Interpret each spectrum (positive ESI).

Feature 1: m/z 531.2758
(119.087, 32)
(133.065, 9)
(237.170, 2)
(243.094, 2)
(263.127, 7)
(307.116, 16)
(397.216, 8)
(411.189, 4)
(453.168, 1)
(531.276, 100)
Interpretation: Tentative composition C33H39O6+. Another ion of the same compound would help confirm this. Estimated probability 0.84. It comes off at 2.1 min.

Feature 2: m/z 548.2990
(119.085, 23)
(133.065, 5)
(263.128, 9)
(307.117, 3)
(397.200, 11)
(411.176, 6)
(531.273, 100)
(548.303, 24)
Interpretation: Neutral losses: NH3 to 531.273. Ion C33H42NO6+, likely [M+NH4]+ of C33H38O6; structure open. Estimated probability 0.90. It comes off at 2.1 min.

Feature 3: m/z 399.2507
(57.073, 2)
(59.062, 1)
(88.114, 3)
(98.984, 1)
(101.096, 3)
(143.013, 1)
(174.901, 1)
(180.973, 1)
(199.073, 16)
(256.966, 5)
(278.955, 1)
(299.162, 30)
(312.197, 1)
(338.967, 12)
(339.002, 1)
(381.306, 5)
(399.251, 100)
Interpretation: Likely Tri(butoxyethyl)phosphate, CCCCOCCOP(=O)(OCCOCCCC)OCCOCCCC (C18H39O7P, [M+H]+). Likely class: Organic phosphoric acids and derivatives. A better scan would help confirm this. Estimated probability 0.81. It comes off at 2.2 min.
Ranked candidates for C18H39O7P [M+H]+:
  0.81 Tri(butoxyethyl)phosphate, CCCCOCCOP(=O)(OCCOCCCC)OCCOCCCC
  0.19 none of these

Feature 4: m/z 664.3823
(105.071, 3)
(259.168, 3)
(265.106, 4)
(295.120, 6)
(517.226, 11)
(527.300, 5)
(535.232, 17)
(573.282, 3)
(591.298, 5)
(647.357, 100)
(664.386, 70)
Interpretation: Neutral losses: NH3 to 647.357. It comes off at 2.2 min.

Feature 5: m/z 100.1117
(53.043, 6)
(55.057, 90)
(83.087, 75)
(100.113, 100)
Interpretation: Tentative composition C6H14N+. A better scan would help confirm this. It comes off at 2.2 min.

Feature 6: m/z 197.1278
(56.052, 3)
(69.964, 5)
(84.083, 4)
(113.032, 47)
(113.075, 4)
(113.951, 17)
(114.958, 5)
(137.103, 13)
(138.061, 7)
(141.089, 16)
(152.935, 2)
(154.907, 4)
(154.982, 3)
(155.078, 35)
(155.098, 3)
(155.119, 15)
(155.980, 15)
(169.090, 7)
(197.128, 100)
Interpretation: Tentative composition C10H17N2O2+. A better scan would help confirm this. It comes off at 2.2 min.

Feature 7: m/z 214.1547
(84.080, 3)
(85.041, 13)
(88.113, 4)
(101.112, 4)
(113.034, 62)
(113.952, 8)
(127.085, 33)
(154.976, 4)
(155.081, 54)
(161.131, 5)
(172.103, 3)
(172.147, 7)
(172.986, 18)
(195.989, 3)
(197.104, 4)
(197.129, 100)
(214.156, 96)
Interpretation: Neutral losses: NH3 to 197.129, C3H9N to 155.081. Tentative composition C10H20N3O2+. Estimated probability 0.74. It comes off at 2.2 min.

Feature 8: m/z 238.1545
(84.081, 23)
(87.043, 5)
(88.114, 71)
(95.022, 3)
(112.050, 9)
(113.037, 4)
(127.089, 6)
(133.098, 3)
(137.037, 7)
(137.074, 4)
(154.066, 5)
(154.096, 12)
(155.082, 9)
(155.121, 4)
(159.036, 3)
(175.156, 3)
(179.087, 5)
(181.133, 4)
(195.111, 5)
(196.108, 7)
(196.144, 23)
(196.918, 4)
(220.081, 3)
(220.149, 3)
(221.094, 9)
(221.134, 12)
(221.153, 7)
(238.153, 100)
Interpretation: Neutral losses: C2H2O to 196.144. Fragments with one fitting formula: 87.043 C4H7O2+, 84.081 C5H10N+. It comes off at 2.2 min.

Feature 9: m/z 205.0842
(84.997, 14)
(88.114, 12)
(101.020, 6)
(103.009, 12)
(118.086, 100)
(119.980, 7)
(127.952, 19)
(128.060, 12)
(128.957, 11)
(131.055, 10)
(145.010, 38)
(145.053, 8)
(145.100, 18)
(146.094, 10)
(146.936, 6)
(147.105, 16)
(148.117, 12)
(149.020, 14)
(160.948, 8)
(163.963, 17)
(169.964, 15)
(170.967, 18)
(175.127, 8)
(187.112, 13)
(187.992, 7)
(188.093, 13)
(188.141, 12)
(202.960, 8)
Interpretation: Tentative composition C12H13O3+. This spectrum alone may not be enough to confirm it. Much of the strong signal is not assigned to this ion. It comes off at 2.2 min.

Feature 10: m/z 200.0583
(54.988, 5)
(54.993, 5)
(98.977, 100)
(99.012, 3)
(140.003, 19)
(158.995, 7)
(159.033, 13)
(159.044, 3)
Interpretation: Likely calcium adduct ion: CaC7H14NO3+. Estimated probability 0.58. It comes off at 2.3 min.

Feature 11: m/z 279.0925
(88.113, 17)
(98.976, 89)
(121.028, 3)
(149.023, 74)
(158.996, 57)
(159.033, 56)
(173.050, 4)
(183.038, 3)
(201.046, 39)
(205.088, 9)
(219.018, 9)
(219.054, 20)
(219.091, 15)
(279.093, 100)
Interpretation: Likely metal adduct ion. Estimated probability 0.56. It comes off at 2.3 min.

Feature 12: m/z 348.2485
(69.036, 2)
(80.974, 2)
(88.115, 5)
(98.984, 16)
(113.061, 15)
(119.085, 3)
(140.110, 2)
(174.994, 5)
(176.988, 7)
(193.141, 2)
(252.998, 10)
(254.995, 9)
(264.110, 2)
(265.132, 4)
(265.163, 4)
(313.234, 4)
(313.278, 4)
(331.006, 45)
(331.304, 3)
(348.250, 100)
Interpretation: Tentative composition C19H35NNaO3+. Another ion of the same compound would help confirm this. It comes off at 2.3 min.

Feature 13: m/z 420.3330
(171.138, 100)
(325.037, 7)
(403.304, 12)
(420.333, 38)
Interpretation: Tentatively Triethylene glycol bis(2-ethylhexanoate), CCCCC(CC)C(=O)OCCOCCOCCOC(=O)C(CC)CCCC (C22H42O6, [M+NH4]+). Estimated probability 0.56. It comes off at 2.3 min.
Ranked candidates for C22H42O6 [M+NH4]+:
  0.56 Triethylene glycol bis(2-ethylhexanoate), CCCCC(CC)C(=O)OCCOCCOCCOC(=O)C(CC)CCCC
  0.03 CCCCC(CC)C(=O)OC(C)OCCOC(C)OC(=O)C(CC)CCCC
  0.03 CCCC(CCC)C(=O)OCCOCCOCCOC(=O)C(CCC)CCC (in silico)
  0.38 none of these

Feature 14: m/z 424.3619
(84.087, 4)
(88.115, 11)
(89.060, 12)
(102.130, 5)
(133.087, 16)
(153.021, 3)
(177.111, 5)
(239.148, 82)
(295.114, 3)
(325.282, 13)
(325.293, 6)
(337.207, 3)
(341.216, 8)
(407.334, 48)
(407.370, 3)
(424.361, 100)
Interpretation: Neutral losses: NH3 to 407.334. [M+NH4]+ of C22H46O6; a weak lead is Laureth-5, CCCCCCCCCCCCOCCOCCOCCOCCOCCO or something close to it. Likely class: Organooxygen compounds. A better scan would help confirm this. Estimated probability 0.60. It comes off at 2.3 min.
Ranked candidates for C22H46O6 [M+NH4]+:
  0.60 Laureth-5, CCCCCCCCCCCCOCCOCCOCCOCCOCCO
  0.04 CCCCCCC(C)CCCCOCCOCCOCCOCCOCCO
  0.03 CCCCCCCCCC(C)COCCOCCOCCOCCOCCO
  0.03 CCCCCCCCCCC(C)OCCOCCOCCOCCOCCO
  0.30 none of these

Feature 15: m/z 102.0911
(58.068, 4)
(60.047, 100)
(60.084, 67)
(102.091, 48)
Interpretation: Tentative composition C5H12NO+. It comes off at 2.4 min.

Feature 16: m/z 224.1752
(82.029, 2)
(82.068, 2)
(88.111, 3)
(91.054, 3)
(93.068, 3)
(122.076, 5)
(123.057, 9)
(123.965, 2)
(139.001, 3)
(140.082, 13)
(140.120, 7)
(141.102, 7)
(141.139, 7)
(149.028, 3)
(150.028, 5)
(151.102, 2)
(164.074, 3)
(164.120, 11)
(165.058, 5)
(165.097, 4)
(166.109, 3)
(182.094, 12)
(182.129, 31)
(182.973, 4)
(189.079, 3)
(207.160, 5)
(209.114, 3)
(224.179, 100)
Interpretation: Neutral losses: C3H6 to 182.129. Fragments with one fitting formula: 141.139 C8H17N2+, 91.054 C7H7+, 88.111 C5H14N+, 82.029 C4H4NO+. It comes off at 2.4 min.

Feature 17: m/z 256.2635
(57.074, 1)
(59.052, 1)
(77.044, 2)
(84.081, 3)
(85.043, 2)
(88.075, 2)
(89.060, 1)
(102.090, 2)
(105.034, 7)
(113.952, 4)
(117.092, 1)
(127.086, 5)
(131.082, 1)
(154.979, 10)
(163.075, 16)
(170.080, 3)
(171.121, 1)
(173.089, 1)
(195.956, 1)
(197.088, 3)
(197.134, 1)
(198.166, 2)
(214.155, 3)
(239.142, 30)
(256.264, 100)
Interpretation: Tentative composition C16H34NO+. It comes off at 2.4 min.

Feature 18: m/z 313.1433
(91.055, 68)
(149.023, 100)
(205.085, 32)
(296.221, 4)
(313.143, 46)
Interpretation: Likely Benzyl butyl phthalate, CCCCOC(=O)c1ccccc1C(=O)OCc1ccccc1 or a close isomer (C19H20O4, [M+H]+). Likely class: Benzene and substituted derivatives. Estimated probability 0.81. It comes off at 2.5 min.
Ranked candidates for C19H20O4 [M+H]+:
  0.45 Benzyl butyl phthalate, CCCCOC(=O)c1ccccc1C(=O)OCc1ccccc1
  0.55 none of these

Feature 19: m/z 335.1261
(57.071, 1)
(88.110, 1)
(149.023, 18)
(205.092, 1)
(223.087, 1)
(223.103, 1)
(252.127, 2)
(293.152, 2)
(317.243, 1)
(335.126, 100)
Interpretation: Likely Benzyl butyl phthalate, CCCCOC(=O)c1ccccc1C(=O)OCc1ccccc1 or a close isomer (C19H20O4, [M+Na]+). Likely class: Benzene and substituted derivatives. Another ion of the same compound would help confirm this. Estimated probability 0.80. It comes off at 2.5 min.

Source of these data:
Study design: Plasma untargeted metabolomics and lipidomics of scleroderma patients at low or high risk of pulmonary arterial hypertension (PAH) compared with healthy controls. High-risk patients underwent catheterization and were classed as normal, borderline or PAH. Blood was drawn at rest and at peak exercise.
Run type: standard
Material: lipid standards
Method: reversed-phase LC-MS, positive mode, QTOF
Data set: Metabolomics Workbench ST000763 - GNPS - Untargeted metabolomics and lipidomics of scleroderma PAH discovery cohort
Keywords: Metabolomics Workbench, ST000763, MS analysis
